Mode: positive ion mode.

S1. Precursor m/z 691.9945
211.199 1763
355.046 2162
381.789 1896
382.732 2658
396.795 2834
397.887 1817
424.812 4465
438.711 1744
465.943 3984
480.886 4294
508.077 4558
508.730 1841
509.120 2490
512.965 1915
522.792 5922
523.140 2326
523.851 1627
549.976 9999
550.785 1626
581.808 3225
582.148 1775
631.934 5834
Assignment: Likely inorganic or metal-containing ion. Observed at 38.1 min.

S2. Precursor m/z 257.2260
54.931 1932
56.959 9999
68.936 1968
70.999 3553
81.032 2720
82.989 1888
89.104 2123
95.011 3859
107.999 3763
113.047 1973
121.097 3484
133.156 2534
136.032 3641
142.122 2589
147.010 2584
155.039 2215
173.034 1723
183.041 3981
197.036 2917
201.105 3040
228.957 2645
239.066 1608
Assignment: No confident formula. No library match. Observed at 38.1 min.

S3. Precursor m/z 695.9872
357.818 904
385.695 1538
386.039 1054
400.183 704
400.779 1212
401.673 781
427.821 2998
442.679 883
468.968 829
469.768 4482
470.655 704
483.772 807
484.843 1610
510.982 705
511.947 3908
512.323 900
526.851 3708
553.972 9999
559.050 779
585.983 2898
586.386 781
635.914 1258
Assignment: Likely inorganic or metal-containing ion. Observed at 38.1 min.

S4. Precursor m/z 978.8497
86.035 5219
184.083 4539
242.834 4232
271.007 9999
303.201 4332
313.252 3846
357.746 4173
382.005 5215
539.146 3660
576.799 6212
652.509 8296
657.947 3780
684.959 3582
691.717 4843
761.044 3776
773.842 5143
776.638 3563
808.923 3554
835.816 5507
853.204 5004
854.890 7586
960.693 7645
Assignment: Tentative composition C63H112NO6+. Some main peaks are unassigned, so the spectrum may be mixed. Observed at 38.1 min.

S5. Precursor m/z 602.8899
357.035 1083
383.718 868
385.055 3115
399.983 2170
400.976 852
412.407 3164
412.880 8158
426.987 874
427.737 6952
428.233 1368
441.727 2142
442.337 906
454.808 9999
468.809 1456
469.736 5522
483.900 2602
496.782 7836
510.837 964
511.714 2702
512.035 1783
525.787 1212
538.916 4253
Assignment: Likely inorganic or metal-containing ion. Observed at 38.1 min.

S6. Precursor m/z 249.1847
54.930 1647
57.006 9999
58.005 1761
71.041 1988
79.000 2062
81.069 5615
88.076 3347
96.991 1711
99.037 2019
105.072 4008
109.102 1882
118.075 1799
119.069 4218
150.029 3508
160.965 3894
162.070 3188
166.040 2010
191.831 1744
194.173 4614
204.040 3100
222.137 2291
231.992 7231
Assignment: Tentative composition C16H25O2+. Some main peaks are unassigned, so the spectrum may be mixed. Observed at 38.1 min.

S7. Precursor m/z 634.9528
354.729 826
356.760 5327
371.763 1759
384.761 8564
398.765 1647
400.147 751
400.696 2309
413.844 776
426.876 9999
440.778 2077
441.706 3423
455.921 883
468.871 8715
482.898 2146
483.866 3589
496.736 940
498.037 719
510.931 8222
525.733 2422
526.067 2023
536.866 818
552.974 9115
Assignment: Likely inorganic or metal-containing ion. Observed at 38.1 min.

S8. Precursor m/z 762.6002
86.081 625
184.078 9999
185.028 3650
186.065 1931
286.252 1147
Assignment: The ion is C42H85NO8P+. Some main peaks are unassigned, so the spectrum may be mixed. Observed at 38.1 min.

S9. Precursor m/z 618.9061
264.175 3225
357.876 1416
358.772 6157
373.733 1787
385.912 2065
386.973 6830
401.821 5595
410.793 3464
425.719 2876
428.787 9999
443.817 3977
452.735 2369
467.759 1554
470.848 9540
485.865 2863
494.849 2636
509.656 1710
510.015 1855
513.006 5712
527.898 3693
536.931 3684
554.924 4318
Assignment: Likely inorganic or metal-containing ion. Observed at 38.1 min.

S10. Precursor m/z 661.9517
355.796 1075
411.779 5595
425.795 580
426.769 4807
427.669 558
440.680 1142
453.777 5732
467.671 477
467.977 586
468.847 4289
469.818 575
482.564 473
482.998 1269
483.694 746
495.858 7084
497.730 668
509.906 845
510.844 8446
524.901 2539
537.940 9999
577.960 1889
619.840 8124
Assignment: Likely inorganic or metal-containing ion. Observed at 38.2 min.

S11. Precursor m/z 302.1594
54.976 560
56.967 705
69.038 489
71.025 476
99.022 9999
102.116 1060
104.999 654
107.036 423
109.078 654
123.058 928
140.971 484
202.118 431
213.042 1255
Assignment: C14H24NO6+; most likely C14H20O6 as [M+NH4]+. No structure assigned. This scan alone may not settle the call. Observed at 38.2 min.

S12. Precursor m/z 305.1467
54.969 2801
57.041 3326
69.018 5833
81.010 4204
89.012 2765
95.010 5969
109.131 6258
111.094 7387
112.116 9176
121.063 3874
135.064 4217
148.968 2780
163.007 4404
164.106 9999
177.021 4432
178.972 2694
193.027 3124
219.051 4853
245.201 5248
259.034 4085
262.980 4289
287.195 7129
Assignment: Tentative composition C14H22N2NaO4+. Another ion of the same compound would help confirm this. Some main peaks are unassigned, so the spectrum may be mixed. Observed at 38.2 min.

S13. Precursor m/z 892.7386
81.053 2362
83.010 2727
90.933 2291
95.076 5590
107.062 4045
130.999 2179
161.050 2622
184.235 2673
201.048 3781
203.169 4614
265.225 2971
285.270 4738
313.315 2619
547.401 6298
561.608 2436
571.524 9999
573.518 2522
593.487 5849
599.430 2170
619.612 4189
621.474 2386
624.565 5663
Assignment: Tentative composition C57H98NO6+. Some main peaks are unassigned, so the spectrum may be mixed. Observed at 38.2 min.

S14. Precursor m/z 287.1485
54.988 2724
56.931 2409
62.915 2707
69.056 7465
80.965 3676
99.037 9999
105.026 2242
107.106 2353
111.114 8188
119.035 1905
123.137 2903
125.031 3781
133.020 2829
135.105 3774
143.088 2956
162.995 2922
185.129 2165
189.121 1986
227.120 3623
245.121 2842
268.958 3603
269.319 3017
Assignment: No confident formula. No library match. Observed at 38.2 min.

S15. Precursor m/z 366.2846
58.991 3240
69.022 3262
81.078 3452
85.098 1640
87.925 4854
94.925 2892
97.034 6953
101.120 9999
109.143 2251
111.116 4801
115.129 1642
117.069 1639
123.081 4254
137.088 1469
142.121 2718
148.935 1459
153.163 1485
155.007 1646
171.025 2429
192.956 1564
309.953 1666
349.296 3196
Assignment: No confident formula. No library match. Observed at 38.2 min.

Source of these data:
Organism: Homo sapiens
MS platform: Orbitrap Eclipse
Preparation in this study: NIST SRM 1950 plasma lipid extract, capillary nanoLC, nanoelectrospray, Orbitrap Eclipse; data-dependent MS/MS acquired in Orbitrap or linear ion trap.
Study design: Lipidomics of NIST SRM 1950 reference plasma was used to test a capillary LC/nanoelectrospray method on an Orbitrap Tribrid instrument. MS/MS acquisition in the Orbitrap analyzer was compared with acquisition in the quadrupole linear ion trap (QLT), each in triplicate.
Method: MS/MS in quadrupole linear ion trap
Material: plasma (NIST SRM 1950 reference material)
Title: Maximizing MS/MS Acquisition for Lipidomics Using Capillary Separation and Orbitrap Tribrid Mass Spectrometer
Tags: lipidomics, nanoLC, tribrid instrument
